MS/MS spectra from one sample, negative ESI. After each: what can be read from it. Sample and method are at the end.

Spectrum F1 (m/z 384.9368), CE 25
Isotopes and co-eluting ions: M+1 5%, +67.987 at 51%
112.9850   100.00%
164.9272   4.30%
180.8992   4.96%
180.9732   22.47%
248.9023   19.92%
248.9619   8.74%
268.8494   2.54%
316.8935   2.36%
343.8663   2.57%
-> Likely inorganic or metal-containing ion. Confidence 0.80. It comes off at 422 s.

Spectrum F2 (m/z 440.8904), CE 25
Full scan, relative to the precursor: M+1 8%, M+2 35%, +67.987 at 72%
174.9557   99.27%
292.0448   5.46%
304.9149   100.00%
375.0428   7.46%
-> Likely inorganic or metal-containing ion. Confidence 0.65. It comes off at 422 s.

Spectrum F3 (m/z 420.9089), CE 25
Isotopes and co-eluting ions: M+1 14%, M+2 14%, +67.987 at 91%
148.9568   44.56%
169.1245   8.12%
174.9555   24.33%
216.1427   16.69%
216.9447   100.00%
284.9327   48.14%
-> Likely inorganic or metal-containing ion. Confidence 0.80. It comes off at 423 s.

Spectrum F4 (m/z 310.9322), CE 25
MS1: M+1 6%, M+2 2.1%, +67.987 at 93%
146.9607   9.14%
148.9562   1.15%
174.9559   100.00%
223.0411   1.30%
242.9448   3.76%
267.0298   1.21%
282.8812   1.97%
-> Likely inorganic or metal-containing ion. Confidence 0.80. It comes off at 423 s.

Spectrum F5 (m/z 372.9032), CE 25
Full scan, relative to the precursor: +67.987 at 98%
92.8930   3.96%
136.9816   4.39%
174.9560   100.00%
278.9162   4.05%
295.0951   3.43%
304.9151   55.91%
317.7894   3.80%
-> Likely inorganic or metal-containing ion. Confidence 0.80. It comes off at 423 s.

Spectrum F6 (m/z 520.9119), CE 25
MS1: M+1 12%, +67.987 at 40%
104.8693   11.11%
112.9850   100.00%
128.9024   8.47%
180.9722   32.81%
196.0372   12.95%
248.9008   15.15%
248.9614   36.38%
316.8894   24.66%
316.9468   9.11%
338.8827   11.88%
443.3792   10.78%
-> Likely inorganic or metal-containing ion. Confidence 0.80. It comes off at 424 s.

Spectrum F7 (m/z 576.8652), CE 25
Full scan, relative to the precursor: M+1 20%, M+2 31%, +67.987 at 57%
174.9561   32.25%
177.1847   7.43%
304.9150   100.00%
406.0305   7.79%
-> Likely inorganic or metal-containing ion. Confidence 0.65. It comes off at 424 s.

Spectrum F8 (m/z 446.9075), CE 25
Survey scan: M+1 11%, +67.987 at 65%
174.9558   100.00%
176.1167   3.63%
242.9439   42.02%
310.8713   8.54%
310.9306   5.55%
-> Likely inorganic or metal-containing ion. Confidence 0.80. It comes off at 424 s.

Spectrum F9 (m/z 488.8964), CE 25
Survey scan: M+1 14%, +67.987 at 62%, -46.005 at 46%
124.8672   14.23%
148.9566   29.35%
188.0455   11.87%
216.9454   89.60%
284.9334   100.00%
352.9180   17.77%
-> Likely inorganic or metal-containing ion. Confidence 0.80. It comes off at 425 s.

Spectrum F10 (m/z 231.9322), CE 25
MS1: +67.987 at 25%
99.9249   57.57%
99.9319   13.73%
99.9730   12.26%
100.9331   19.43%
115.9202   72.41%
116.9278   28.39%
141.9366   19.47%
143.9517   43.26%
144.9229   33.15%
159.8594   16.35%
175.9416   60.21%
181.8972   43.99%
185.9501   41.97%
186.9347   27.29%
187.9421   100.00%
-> Likely inorganic or metal-containing ion. Confidence 0.80. It comes off at 425 s.

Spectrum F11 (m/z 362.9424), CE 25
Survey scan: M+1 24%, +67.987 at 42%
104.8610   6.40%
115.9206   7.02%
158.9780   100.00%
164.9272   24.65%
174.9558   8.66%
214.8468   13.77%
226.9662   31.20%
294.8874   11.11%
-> Likely inorganic or metal-containing ion. Confidence 0.80. It comes off at 425 s.

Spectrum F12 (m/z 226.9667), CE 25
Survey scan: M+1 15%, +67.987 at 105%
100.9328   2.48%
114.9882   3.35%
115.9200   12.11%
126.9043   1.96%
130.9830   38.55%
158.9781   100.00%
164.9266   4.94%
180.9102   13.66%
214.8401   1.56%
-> Likely inorganic or metal-containing ion. Confidence 0.80. It comes off at 426 s.

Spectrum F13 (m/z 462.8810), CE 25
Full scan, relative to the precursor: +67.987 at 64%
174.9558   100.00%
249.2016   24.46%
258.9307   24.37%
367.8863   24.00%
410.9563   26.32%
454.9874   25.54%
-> Likely inorganic or metal-containing ion. Confidence 0.65. It comes off at 426 s.

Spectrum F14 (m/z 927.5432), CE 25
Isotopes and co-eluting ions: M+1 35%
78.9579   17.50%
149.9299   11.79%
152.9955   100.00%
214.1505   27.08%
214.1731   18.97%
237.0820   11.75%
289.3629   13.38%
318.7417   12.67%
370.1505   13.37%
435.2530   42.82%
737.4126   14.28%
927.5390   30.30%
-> Tentative composition C52H80O12P-. It comes off at 426 s.

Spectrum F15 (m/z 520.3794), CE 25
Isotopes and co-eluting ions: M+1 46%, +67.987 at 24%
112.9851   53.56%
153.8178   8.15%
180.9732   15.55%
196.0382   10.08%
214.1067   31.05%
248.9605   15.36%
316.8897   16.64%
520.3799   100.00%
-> The ion is C27H55NO6P-. This scan alone may not settle the call. It comes off at 426 s.

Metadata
Sample origin: Homo sapiens
Instrument: ABI Sciex 6600 TripleTOF
Material: Cultured cells
Strain: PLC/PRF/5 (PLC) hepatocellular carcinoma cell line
Genotype: wild type
Sample: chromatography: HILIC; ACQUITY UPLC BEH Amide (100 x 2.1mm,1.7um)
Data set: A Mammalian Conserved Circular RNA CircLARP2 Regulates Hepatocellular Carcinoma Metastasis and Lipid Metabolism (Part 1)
